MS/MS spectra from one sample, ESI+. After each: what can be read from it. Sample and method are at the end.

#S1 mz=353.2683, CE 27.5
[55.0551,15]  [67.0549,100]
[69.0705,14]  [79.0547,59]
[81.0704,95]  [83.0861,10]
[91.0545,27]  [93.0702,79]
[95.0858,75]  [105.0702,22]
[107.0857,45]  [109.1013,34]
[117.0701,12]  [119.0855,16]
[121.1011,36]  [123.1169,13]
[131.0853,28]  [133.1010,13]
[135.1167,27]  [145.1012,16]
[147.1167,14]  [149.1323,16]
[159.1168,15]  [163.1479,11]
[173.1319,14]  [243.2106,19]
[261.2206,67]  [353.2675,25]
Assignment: Fragments: 81.0704 C6H9+, 67.0549 C5H7+. Tentatively the lipid MG 18:3 (C21H36O4, [M+H]+).

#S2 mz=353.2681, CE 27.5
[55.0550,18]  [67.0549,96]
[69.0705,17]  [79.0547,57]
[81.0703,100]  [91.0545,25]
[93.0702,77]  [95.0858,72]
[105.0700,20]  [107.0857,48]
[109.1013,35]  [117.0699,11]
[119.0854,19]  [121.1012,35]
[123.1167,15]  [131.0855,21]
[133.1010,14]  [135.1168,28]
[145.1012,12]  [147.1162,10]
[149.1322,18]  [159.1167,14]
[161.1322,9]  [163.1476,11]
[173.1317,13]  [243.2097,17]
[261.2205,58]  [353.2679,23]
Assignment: Tentatively the lipid MG 18:3 (C21H36O4, [M+H]+).

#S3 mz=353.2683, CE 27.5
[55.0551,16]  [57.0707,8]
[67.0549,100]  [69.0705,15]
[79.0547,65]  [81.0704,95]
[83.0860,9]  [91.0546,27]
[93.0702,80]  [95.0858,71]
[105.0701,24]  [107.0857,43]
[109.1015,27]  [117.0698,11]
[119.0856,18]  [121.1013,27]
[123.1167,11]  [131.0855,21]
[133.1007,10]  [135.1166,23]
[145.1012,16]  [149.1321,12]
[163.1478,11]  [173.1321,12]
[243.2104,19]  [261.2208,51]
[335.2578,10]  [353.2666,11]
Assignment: Fragment formulas: 81.0704 C6H9+, 67.0549 C5H7+. Tentatively the lipid MG 18:3 (C21H36O4, [M+H]+).

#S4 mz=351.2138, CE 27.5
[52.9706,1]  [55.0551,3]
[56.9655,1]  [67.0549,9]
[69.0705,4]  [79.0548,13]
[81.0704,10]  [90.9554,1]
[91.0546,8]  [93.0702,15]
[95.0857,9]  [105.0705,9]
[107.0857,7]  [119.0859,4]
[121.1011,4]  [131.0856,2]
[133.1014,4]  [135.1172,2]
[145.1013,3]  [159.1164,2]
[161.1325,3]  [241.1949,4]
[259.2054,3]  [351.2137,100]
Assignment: Fragment formulas: 105.0705 C8H9+, 95.0857 C7H11+, 93.0702 C7H9+, 81.0704 C6H9+, 79.0548 C6H7+, 67.0549 C5H7+. Best ion formula, uncertain: C18H32NaO5+.

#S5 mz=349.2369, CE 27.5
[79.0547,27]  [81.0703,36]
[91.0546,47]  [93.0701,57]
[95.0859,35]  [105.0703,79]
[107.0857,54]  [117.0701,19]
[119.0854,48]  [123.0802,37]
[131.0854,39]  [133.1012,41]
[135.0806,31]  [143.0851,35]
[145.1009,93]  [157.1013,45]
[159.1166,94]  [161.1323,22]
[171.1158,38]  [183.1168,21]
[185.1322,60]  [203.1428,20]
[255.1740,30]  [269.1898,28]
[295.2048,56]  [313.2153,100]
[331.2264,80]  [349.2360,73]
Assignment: Assigned ions: 331.2264 C21H31O3+, 159.1166 C12H15+, 145.1009 C11H13+, 105.0703 C8H9+. Ion formula C21H33O4+; adduct and structure open.

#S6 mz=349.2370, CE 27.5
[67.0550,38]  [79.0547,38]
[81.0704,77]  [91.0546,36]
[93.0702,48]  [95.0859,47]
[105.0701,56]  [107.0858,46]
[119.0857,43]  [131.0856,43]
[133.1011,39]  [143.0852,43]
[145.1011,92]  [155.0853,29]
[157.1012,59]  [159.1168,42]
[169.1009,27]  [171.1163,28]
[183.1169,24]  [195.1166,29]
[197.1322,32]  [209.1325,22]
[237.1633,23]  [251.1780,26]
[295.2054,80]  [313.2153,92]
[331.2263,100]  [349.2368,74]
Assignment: [M+H]+ of C21H32O4; a weak lead is Alfadolone, CC12CC(=O)C3C(CCC4CC(O)CCC43C)C1CCC2C(=O)CO or something close to it.
Ranked candidates for C21H32O4 [M+H]+: Alfadolone, CC12CC(=O)C3C(CCC4CC(O)CCC43C)C1CCC2C(=O)CO: 45%; CC(=O)C1(O)CCC2C3CCC4CC(O)CCC4(C)C3C(=O)CC21C: 20%; CC(=O)C1CCC2C3CCC4CC(O)C(O)CC4(C)C3C(=O)CC12C: 7%; none of these: 28%

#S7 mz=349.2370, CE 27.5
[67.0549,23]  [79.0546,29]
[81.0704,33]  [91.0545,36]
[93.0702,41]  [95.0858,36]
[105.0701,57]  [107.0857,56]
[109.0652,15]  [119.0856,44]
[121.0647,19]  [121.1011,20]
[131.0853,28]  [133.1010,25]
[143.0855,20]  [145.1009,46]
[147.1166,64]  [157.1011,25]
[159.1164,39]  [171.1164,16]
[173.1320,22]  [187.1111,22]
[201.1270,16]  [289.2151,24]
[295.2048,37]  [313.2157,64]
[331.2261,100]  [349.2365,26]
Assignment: Peaks explained: 331.2261 C21H31O3+, 313.2157 C21H29O2+. [M+H]+ of C21H32O4; a weak lead is Alfadolone, CC12CC(=O)C3C(CCC4CC(O)CCC43C)C1CCC2C(=O)CO or something close to it.
Ranked candidates for C21H32O4 [M+H]+: Alfadolone, CC12CC(=O)C3C(CCC4CC(O)CCC43C)C1CCC2C(=O)CO: 45%; CC(=O)C1(O)CCC2C3CCC4CC(O)CCC4(C)C3C(=O)CC21C: 20%; CC(=O)C1CCC2C3CCC4CC(O)C(O)CC4(C)C3C(=O)CC12C: 7%; none of these: 28%

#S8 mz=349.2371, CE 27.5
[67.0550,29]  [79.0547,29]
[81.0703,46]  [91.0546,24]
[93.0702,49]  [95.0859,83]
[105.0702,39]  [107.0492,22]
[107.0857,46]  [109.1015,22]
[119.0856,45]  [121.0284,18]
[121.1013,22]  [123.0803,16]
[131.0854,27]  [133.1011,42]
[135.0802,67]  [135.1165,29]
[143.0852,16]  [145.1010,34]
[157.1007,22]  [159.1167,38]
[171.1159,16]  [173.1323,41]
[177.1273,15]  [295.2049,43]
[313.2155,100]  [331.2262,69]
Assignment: Assigned ions: 331.2262 C21H31O3+, 313.2155 C21H29O2+, 135.0802 C9H11O+, 95.0859 C7H11+. Tentatively Alfadolone, CC12CC(=O)C3C(CCC4CC(O)CCC43C)C1CCC2C(=O)CO (C21H32O4, [M+H]+). Likely class: Steroids and steroid derivatives.
Ranked candidates for C21H32O4 [M+H]+: Alfadolone, CC12CC(=O)C3C(CCC4CC(O)CCC43C)C1CCC2C(=O)CO: 53%; CC(=O)C1(O)CCC2C3CCC4CC(O)CCC4(C)C3C(=O)CC21C: 8%; none of these: 39%

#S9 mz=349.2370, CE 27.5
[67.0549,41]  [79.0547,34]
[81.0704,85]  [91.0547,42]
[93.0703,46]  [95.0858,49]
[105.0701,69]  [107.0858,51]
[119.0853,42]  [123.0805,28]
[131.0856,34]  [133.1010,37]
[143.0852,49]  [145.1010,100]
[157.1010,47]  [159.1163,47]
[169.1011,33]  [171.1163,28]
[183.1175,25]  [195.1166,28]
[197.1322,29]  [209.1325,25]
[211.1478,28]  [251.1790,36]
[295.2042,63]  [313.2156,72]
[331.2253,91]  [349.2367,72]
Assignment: [M+H]+ of C21H32O4; a weak lead is Alfadolone, CC12CC(=O)C3C(CCC4CC(O)CCC43C)C1CCC2C(=O)CO or something close to it.
Ranked candidates for C21H32O4 [M+H]+: Alfadolone, CC12CC(=O)C3C(CCC4CC(O)CCC43C)C1CCC2C(=O)CO: 45%; CC(=O)C1(O)CCC2C3CCC4CC(O)CCC4(C)C3C(=O)CC21C: 20%; CC(=O)C1CCC2C3CCC4CC(O)C(O)CC4(C)C3C(=O)CC12C: 7%; none of these: 28%

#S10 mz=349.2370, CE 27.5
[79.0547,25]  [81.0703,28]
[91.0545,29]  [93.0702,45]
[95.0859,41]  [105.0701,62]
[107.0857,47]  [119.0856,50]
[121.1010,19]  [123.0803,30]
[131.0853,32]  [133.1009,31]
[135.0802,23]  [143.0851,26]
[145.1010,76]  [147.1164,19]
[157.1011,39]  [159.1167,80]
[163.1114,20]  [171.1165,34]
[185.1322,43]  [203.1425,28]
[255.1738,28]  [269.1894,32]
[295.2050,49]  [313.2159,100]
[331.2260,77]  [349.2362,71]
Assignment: Assigned ions: 331.2260 C21H31O3+, 313.2159 C21H29O2+, 159.1167 C12H15+, 145.1010 C11H13+, 119.0856 C9H11+, 105.0701 C8H9+. Tentatively Alfadolone, CC12CC(=O)C3C(CCC4CC(O)CCC43C)C1CCC2C(=O)CO (C21H32O4, [M+H]+). Likely class: Steroids and steroid derivatives.
Ranked candidates for C21H32O4 [M+H]+: Alfadolone, CC12CC(=O)C3C(CCC4CC(O)CCC43C)C1CCC2C(=O)CO: 53%; CC(=O)C1(O)CCC2C3CCC4CC(O)CCC4(C)C3C(=O)CC21C: 8%; none of these: 39%

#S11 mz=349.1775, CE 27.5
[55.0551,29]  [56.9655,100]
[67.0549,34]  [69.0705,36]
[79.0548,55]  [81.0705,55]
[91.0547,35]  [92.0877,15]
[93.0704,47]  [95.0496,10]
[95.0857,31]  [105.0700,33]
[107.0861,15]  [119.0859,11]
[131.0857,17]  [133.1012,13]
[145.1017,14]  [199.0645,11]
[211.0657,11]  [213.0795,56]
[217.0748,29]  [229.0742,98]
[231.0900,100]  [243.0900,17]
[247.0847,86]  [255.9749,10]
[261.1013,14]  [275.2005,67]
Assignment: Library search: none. No confident formula. Fragments with one fitting formula: 105.0700 C8H9+, 93.0704 C7H9+, 91.0547 C7H7+, 81.0705 C6H9+, 79.0548 C6H7+.

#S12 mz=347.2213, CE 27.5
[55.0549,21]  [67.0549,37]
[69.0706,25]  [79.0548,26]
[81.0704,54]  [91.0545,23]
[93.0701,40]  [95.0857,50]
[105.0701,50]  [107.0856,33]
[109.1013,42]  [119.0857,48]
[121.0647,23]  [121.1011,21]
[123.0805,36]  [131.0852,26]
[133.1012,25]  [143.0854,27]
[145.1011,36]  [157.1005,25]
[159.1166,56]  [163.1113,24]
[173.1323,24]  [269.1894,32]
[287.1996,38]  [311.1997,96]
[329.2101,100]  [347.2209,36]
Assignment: Assigned ions: 311.1997 C21H27O2+, 159.1166 C12H15+, 105.0701 C8H9+, 81.0704 C6H9+. Ion formula C21H31O4+; adduct and structure open.

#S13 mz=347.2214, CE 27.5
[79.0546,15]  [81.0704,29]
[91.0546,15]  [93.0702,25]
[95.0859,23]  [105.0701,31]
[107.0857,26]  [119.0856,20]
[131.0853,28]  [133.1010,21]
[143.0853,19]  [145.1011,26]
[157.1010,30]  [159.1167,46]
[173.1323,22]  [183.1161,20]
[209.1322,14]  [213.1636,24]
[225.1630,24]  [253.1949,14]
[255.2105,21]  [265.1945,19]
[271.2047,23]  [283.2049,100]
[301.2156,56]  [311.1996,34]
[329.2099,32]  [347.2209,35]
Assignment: Assigned ions: 301.2156 C20H29O2+, 283.2049 C20H27O+, 159.1167 C12H15+, 105.0701 C8H9+. C21H31O4+; most likely C21H30O4 as [M+H]+. No structure assigned.

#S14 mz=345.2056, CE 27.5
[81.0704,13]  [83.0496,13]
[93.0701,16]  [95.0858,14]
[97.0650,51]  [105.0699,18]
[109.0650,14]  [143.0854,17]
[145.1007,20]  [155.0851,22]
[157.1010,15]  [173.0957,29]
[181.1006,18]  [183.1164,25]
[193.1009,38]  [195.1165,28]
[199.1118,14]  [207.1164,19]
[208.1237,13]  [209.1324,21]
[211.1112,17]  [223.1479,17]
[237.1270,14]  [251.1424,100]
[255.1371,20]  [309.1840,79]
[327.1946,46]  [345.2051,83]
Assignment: C21H29O4+; most likely C21H28O4 as [M+H]+. No structure assigned. Likely class: Steroids and steroid derivatives.
Ranked candidates for C21H28O4 [M+H]+: CC(=O)C1CC(O)C2C3C=CC4=CC(=O)CCC4(C)C3CC(O)C12C: 21%; Stizophyllin, CC(=O)C1=CCC2C3=CCC4=CC(O)C(O)CC4(C)C3CC(O)C12C: 12%; CC(=O)C1(O)CCC2C3C4OC4C4=CC(=O)CCC4(C)C3CCC21C: 3%; none of these: 64%

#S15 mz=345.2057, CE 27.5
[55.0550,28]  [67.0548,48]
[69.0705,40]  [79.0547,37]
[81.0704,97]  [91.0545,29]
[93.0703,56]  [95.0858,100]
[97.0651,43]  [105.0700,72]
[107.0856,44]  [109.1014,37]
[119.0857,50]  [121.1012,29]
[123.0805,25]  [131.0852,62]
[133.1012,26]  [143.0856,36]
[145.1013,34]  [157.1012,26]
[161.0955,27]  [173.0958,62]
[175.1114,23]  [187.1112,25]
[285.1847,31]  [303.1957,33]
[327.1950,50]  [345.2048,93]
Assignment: Best ion formula, uncertain: C21H29O4+. This spectrum alone may not be enough to confirm it.

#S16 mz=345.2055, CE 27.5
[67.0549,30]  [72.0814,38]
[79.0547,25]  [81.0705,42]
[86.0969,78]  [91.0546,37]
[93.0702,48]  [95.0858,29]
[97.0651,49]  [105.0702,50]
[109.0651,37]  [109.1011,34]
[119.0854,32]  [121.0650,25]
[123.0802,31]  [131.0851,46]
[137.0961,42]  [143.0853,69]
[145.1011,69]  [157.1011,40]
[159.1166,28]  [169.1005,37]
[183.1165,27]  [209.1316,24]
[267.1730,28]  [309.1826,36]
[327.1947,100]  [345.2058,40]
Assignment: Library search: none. No confident formula. Neutral losses: H2O to 327.1947. Fragments with one fitting formula: 145.1011 C11H13+, 143.0853 C11H11+, 105.0702 C8H9+, 97.0651 C6H9O+, 86.0969 C5H12N+.

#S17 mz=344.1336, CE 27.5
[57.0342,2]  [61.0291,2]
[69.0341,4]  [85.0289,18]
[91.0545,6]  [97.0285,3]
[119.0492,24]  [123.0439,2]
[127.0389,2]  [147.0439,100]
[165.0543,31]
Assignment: Main product ions: 165.0543 C9H9O3+, 147.0439 C9H7O2+, 119.0492 C8H7O+, 85.0289 C4H5O2+. [M+NH4]+ of C15H18O8; a weak lead is Coumaroyl Hexoside, O=C(C=Cc1ccc(O)cc1)OC1OC(CO)C(O)C(O)C1O or something close to it. Likely class: Cinnamic acids and derivatives.
Ranked candidates for C15H18O8 [M+NH4]+: Coumaroyl Hexoside, O=C(C=Cc1ccc(O)cc1)OC1OC(CO)C(O)C(O)C1O: 55%; O=C(C=Cc1ccccc1O)OC1OC(CO)C(O)C(O)C1O: 5%; O=C(C=Cc1ccc(O)cc1)OCC1OC(O)C(O)C(O)C1O: 4%; O=C(O)C=Cc1ccc(OC2OC(CO)C(O)C(O)C2O)cc1: 4%; none of these: 32%

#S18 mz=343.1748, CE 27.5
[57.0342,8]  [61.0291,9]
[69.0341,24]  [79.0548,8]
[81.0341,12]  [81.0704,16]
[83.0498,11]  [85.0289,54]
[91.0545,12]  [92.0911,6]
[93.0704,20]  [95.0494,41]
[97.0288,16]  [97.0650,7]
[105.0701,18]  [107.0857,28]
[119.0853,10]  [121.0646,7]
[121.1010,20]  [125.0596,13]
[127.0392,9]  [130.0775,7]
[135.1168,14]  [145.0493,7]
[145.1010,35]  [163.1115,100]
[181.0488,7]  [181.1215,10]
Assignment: C17H27O7+; most likely C17H26O7 as [M+H]+. No structure assigned.
Ranked candidates for C17H26O7 [M+H]+: Jasmolone glucoside, CCC=CCC1=C(C)C(OC2OC(CO)C(O)C(O)C2O)CC1=O: 13%; none of these: 87%

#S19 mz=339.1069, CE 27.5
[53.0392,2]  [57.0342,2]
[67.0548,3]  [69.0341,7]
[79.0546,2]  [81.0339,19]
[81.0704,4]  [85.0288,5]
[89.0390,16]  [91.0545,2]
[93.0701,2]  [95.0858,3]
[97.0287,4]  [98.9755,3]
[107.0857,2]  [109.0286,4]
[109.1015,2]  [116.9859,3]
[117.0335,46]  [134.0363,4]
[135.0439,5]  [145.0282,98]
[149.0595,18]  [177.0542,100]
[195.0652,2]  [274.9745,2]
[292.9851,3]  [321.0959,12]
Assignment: Fragments: 177.0542 C10H9O3+, 145.0282 C9H5O2+. [M+H-H2O]+ of C16H20O9; a weak lead is HY-N2723, COc1cc(C=CC(=O)OCC2OC(O)C(O)C(O)C2O)ccc1O or something close to it. Likely class: Cinnamic acids and derivatives.
Ranked candidates for C16H20O9 [M+H-H2O]+: HY-N2723, COc1cc(C=CC(=O)OCC2OC(O)C(O)C(O)C2O)ccc1O: 19%; Feruloyl Hexoside, COc1cc(C=CC(=O)OC2OC(CO)C(O)C(O)C2O)ccc1O: 14%; none of these: 67%

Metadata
Organism listed for the study: Crataegus pinnatifida
Mass spectrometer: Q Exactive
Dataset: Reference metabolome of Crataegus pinnatifida, several tissues, redundant spectra removed
